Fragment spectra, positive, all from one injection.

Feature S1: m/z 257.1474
{"productMz": [55.9351,57.0706,69.0705,74.0971,84.9602,88.0763,104.1076,108.0449,125.0709,140.0681,183.9128,200.9178,201.9189,203.8848,216.9175,216.9434,240.0864,257.1481], "i": [7,11,4,11,8,4,5,6,5,100,5,6,4,7,4,19,6,11], "assignment": ["","C4H9+","C5H9+","C4H12N+","","C4H10NO+","C5H14NO+","C6H6NO+","C6H9N2O+","C5H11NNaO2+","","","","","","","","C10H22N2NaO4+ (precursor)"]}
-> The ion is C10H22N2NaO4+. A better scan would help confirm this. (p = 0.95) The spectrum may be mixed. It comes off at 261 s. Collision energy 40.

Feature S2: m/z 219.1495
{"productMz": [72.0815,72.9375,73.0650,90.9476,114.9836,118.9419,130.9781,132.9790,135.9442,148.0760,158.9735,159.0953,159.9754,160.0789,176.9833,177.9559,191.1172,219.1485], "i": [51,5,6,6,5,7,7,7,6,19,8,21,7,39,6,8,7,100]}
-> Best ion formula, uncertain: C13H19N2O+. The spectrum may be mixed. It comes off at 260 s. Collision energy 40.

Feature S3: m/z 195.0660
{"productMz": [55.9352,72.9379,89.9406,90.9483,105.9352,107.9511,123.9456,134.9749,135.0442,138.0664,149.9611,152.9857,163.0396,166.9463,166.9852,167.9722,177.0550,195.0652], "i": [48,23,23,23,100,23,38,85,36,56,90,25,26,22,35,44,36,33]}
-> Best ion formula, uncertain: C10H11O4+. Another ion of the same compound would help confirm this. Much of the strong signal is not assigned to this ion. The spectrum may be mixed. It comes off at 262 s. Collision energy 40.

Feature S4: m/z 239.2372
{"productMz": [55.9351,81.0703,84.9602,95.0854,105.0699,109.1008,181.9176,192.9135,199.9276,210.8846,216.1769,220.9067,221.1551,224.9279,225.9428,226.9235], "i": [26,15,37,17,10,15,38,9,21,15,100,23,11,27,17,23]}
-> Best ion formula, uncertain: C16H31O+. Another ion of the same compound would help confirm this. Much of the strong signal is not assigned to this ion. The spectrum may be mixed. It comes off at 261 s. Collision energy 40.

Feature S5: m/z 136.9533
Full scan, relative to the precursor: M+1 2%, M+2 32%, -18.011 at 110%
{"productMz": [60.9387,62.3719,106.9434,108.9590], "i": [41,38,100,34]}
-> Likely inorganic or metal-containing ion. A better scan would help confirm this. (p = 0.78). It comes off at 263 s. Collision energy 40.

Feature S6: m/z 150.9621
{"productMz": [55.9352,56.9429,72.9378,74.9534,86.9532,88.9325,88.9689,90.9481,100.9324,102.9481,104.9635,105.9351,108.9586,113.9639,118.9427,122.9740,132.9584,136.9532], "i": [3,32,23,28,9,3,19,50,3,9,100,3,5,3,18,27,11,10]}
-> Likely inorganic or metal-containing ion. (p = 0.80) The spectrum may be mixed. It comes off at 261 s. Collision energy 40.

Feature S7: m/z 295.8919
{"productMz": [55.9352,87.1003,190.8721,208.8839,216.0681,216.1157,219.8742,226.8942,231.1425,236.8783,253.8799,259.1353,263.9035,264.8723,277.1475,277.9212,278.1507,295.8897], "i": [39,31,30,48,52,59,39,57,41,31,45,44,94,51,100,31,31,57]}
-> Likely inorganic or metal-containing ion. (p = 0.65) The spectrum may be mixed. It comes off at 260 s. Collision energy 40.

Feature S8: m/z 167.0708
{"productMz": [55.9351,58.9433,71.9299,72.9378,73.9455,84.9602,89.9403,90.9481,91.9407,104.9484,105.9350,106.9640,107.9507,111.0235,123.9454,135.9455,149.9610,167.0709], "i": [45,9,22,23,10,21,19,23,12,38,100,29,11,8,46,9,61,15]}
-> Likely inorganic or metal-containing ion. (p = 0.80) The spectrum may be mixed. It comes off at 260 s. Collision energy 40.

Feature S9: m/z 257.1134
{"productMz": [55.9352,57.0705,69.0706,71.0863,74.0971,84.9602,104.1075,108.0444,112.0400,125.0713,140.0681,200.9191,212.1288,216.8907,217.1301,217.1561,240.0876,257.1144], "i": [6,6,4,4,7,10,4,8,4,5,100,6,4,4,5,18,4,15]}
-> Best ion formula, uncertain: C11H17N2O5+. Another ion of the same compound would help confirm this. Much of the strong signal is not assigned to this ion. The spectrum may be mixed. It comes off at 262 s. Collision energy 40.

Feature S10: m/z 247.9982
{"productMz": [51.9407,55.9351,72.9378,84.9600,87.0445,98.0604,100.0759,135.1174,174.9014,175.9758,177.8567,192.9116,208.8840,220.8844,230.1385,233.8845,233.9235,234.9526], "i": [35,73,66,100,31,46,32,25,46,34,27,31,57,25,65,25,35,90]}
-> Likely inorganic or metal-containing ion. (p = 0.80) The spectrum may be mixed. It comes off at 261 s. Collision energy 40.

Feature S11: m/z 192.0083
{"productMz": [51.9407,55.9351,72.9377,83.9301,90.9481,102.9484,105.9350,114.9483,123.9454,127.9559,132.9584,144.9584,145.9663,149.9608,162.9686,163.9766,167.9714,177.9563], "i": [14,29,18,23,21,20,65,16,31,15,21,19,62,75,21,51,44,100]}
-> Likely inorganic or metal-containing ion. (p = 0.80) The spectrum may be mixed. It comes off at 260 s. Collision energy 40.

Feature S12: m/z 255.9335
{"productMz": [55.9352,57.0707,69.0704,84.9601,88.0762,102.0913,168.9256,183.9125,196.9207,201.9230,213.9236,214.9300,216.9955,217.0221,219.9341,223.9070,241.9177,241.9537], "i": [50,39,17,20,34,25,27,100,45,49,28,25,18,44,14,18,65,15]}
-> Likely inorganic or metal-containing ion. (p = 0.80) The spectrum may be mixed. It comes off at 262 s. Collision energy 40.

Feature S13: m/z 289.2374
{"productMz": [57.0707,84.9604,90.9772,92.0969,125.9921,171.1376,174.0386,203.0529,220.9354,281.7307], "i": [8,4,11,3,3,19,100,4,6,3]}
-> Ion C16H33O4+, likely [M+H]+ of C16H32O4; structure open. Much of the strong signal is not assigned to this ion. The spectrum may be mixed. It comes off at 262 s. Collision energy 40.

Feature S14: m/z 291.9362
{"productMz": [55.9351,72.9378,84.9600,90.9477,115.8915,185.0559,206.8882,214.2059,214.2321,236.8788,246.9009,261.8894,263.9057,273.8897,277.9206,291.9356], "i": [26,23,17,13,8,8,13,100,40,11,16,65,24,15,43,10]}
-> Likely inorganic or metal-containing ion. (p = 0.80) The spectrum may be mixed. It comes off at 261 s. Collision energy 40.

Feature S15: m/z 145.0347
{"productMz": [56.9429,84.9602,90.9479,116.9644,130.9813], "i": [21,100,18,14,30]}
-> Likely inorganic or metal-containing ion. (p = 0.80) The spectrum may be mixed. It comes off at 263 s. Collision energy 40.

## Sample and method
Sample origin: Triticum aestivum
Mass spectrometer: Thermo Q Exactive HF-X Orbitrap
Extract: 80% methanol
Material: grain
Method: positive polarity, C18
Strain: Zhoumai 22
Run details: cultivar: ZM22; sample source: wheat grains
Data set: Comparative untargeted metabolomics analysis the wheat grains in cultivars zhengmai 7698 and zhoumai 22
